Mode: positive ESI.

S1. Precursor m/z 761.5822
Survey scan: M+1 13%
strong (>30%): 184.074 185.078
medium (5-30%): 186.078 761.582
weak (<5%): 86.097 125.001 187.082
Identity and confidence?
Tentative composition C41H82N2O8P+. Another ion of the same compound would help confirm this. RT = 9.3 min Energy setting: 25.
Annotated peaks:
  m/z 761.582 C41H82N2O8P+ (precursor)
  m/z 184.074 C5H15NO4P+
  m/z 86.097 C5H12N+

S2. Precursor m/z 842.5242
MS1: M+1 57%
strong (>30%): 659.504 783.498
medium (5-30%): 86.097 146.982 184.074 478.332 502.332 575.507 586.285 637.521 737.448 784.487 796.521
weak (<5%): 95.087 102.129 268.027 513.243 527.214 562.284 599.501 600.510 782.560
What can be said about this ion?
Mass differences fit CH2O2 to 796.521. Small ions: 86.097 C5H12N+. No formula scored well. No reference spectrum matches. RT = 9.3 min Energy setting: 25.

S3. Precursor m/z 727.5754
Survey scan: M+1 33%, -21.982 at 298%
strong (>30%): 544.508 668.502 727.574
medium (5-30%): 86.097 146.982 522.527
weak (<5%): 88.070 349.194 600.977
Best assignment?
Composition C39H81N2NaO6P+; not identified further. RT = 9.4 min Energy setting: 25.

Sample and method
Source: Mus musculus
Instrument: Thermo Q Exactive Plus Orbitrap
Study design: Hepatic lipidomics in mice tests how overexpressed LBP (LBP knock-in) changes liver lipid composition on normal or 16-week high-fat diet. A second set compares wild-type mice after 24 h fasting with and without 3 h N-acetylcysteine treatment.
Genotype: wild type
Method: positive mode, reversed phase C18
Material: liver
Time: 16 weeks
Treatment: normal diet
Study: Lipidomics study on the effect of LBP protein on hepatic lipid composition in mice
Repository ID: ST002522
